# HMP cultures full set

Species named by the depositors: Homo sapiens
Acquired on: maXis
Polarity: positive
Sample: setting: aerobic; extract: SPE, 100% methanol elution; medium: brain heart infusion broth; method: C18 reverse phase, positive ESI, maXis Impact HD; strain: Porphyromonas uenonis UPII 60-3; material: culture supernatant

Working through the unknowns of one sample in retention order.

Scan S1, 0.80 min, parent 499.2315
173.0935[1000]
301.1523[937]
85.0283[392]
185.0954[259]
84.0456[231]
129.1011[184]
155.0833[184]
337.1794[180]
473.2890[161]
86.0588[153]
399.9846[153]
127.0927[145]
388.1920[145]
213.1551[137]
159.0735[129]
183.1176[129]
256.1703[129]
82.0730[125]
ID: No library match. Formula: undetermined. Precursor loses C6H10O5 to 337.1794. By mass alone: 86.0588 C4H8NO+, 85.0283 C4H5O2+.

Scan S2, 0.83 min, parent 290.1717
219.1354[1000] (C12H17N3O+•)
159.0759[980] (C6H11N2O3+)
131.0827[687]
84.0448[558] (C4H6NO+)
129.1018[502] (C6H13N2O+)
132.1059[377]
215.1403[325]
86.0956[293] (C5H12N+)
220.1292[217] (C8H18N3O4+ (C4H6O lost))
272.1589[197] (C12H22N3O4+ (H2O lost))
84.0800[181] (C5H10N+)
280.0739[181]
173.1264[161]
223.1098[161]
254.1552[161]
118.0844[157]
225.1242[157] (C11H17N2O3+ (CH7NO2 lost))
183.1123[145] (C9H15N2O2+)
ID: Tentative composition C12H24N3O5+.
Chance of each structure for C12H23N3O5 [M+H]+: Ala-Ser-Ile, CCC(C)C(NC(=O)C(CO)NC(=O)C(C)N)C(=O)O: 14% | Ser-Ala-Ile, CCC(C)C(NC(=O)C(C)NC(=O)C(N)CO)C(=O)O: 4% | CNCC(=O)NC(CO)C(=O)NC(CC(C)C)C(=O)O (in silico): 3% | none of these: 79%

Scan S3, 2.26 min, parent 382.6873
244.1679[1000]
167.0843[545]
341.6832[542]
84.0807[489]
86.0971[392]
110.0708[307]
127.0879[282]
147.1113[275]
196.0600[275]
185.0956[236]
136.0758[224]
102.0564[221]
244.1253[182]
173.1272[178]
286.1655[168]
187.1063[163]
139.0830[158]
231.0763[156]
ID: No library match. Formula: undetermined. By mass alone: 147.1113 C6H15N2O2+, 86.0971 C5H12N+, 84.0807 C5H10N+. Commonly read as 86.0971 (leucine or isoleucine immonium), 84.0807 (lysine or pipecolate immonium), though other structures fit.

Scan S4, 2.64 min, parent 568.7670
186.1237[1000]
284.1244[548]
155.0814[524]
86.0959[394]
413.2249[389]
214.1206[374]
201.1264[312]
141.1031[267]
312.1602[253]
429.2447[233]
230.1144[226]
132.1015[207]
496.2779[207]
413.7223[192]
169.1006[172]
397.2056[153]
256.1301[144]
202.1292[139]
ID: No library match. Formula: undetermined. By mass alone: 169.1006 C13H13+, 86.0959 C5H12N+. Commonly read as 86.0959 (leucine or isoleucine immonium), though other structures fit.

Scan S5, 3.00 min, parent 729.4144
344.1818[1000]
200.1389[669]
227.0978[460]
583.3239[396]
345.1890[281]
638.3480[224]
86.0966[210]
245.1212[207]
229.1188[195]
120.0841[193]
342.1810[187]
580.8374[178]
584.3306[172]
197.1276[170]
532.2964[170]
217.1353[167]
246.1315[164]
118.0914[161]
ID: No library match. Formula: undetermined. Precursor loses C3H9NO2 to 638.3480. By mass alone: 86.0966 C5H12N+. Commonly read as 86.0966 (leucine or isoleucine immonium), though other structures fit.

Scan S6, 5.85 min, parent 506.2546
105.0708[1000] (C8H9+)
249.1132[426] (C14H17O4+)
369.1740[207] (C25H23NO2+•)
106.0732[154]
489.2277[113] (C30H33O6+ (NH3 lost))
143.0912[84]
79.0556[81]
81.0400[73]
119.0506[71]
98.0162[59]
173.0989[56]
436.9631[54]
130.0737[51]
187.1352[51]
221.0801[51] (C12H13O4+)
263.0915[51] (C14H15O5+)
472.1362[51]
253.1026[48]
ID: Ion formula C30H36NO6+; adduct and structure open. A better scan would help confirm this.

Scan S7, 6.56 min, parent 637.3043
637.3041[1000] (C33H51O8P2+ precursor)
337.0252[763]
581.2433[653] (C29H43O8P2+ (C4H8 lost))
582.2441[402]
469.1147[205] (C21H27O8P2+)
393.0851[203] (C15H23O8P2+)
239.0448[151]
147.1234[131]
525.1750[117] (C25H35O8P2+)
338.0338[80]
526.1774[78]
631.1928[76]
161.1324[72] (C12H17+)
163.0119[72]
295.1148[70]
119.0820[53]
369.1667[51]
394.0902[51]
ID: Tentative composition C33H51O8P2+.
Chance of each structure for C33H50O8P2 [M+H]+: CC(C)(C)c1ccc(OP2(=O)OCC3(CO2)COP(=O)(Oc2ccc(C(C)(C)C)cc2C(C)(C)C)OC3)c(C(C)(C)C)c1: 47% | none of these: 53%
